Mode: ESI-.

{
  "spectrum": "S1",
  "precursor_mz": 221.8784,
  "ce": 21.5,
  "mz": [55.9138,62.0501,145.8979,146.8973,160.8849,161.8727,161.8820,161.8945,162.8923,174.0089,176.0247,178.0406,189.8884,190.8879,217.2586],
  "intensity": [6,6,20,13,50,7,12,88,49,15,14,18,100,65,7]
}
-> Reads as inorganic or metal-containing ion. Eluted at 18.5 min.

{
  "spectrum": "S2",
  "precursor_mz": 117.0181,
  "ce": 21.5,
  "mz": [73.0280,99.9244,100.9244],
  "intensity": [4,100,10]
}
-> Reads as inorganic or metal-containing ion. A better scan would help confirm this. The spectrum may be mixed. Eluted at 18.5 min.

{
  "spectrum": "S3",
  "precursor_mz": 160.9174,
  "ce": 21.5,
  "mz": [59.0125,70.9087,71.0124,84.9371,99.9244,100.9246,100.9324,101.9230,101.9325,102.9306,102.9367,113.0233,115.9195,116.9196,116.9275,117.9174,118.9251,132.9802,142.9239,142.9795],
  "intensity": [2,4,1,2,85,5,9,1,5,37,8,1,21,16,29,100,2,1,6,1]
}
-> Reads as inorganic or metal-containing ion. The spectrum may be mixed. Eluted at 18.5 min.

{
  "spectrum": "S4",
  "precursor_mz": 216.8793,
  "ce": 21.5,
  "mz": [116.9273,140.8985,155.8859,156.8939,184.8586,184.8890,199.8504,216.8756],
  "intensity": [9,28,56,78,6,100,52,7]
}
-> Reads as inorganic or metal-containing ion. The spectrum may be mixed. Eluted at 18.5 min.

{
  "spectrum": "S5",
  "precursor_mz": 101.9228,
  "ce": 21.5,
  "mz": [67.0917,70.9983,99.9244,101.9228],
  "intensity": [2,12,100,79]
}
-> Reads as inorganic or metal-containing ion. A better scan would help confirm this. The spectrum may be mixed. Eluted at 18.5 min.

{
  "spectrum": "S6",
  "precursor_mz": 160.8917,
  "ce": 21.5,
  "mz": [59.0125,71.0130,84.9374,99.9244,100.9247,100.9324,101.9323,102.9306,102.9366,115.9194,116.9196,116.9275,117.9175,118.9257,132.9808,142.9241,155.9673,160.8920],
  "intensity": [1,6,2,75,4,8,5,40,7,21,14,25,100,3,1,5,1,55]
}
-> Reads as inorganic or metal-containing ion. The spectrum may be mixed. Eluted at 18.5 min.

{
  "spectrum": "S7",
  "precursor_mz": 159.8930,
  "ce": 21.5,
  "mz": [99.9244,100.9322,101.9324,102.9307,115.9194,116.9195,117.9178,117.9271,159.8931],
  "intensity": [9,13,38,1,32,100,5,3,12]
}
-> Reads as inorganic or metal-containing ion. The spectrum may be mixed. Eluted at 18.5 min.

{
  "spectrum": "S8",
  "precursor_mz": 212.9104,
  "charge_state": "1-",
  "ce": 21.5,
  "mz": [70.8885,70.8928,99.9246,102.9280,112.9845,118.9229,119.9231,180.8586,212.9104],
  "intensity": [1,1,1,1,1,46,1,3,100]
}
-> Reads as inorganic or metal-containing ion. Eluted at 18.6 min.

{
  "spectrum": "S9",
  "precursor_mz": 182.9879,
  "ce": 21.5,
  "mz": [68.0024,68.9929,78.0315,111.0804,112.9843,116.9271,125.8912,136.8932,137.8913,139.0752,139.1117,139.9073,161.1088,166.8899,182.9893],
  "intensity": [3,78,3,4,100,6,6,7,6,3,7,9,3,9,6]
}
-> Reads as inorganic or metal-containing ion. Eluted at 18.6 min.

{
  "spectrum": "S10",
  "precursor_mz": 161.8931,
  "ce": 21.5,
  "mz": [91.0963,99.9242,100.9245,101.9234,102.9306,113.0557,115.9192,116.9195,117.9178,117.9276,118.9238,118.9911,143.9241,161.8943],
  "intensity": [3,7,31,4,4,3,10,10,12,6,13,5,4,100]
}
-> Reads as inorganic or metal-containing ion. The spectrum may be mixed. Eluted at 18.6 min.

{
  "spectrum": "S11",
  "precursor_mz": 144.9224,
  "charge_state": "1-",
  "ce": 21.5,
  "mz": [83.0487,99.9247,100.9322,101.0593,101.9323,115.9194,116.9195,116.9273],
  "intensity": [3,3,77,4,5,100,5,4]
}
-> Reads as inorganic or metal-containing ion. Eluted at 18.6 min.

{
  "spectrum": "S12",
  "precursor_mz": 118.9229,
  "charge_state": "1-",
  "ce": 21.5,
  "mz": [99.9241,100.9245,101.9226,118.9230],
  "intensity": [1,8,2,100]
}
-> Reads as inorganic or metal-containing ion. Eluted at 18.6 min.

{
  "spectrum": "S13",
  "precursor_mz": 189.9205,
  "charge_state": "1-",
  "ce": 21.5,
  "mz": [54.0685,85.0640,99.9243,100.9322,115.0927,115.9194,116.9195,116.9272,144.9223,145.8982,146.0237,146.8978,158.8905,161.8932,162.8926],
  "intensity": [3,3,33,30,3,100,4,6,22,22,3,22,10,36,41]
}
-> Reads as inorganic or metal-containing ion. Eluted at 18.6 min.

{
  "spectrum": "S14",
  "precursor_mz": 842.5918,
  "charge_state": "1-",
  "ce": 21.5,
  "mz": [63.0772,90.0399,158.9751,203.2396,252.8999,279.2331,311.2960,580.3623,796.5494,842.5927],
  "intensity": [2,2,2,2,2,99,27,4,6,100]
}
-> Probably PS 40:2, C46H86NO10P, as [M-H]-. Eluted at 18.6 min.

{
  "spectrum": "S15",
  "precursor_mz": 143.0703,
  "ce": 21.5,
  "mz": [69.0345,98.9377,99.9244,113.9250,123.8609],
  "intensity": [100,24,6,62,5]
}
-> Reads as inorganic or metal-containing ion. A better scan would help confirm this. The spectrum may be mixed. Eluted at 18.6 min.

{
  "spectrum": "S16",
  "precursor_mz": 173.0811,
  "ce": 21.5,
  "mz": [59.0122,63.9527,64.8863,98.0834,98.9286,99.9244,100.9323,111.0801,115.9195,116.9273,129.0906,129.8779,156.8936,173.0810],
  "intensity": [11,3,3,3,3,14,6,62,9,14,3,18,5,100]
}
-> Reads as inorganic or metal-containing ion. A better scan would help confirm this. Eluted at 18.6 min.

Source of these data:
Organism or sample type: Solanum lycopersicum
Acquired on: Thermo Q Exactive Plus Orbitrap
Method: C30 reversed phase, negative mode
Strain: Moneymaker
Treatment: control (no waterlogging)
Extract: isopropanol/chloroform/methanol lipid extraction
Material: roots
Sample: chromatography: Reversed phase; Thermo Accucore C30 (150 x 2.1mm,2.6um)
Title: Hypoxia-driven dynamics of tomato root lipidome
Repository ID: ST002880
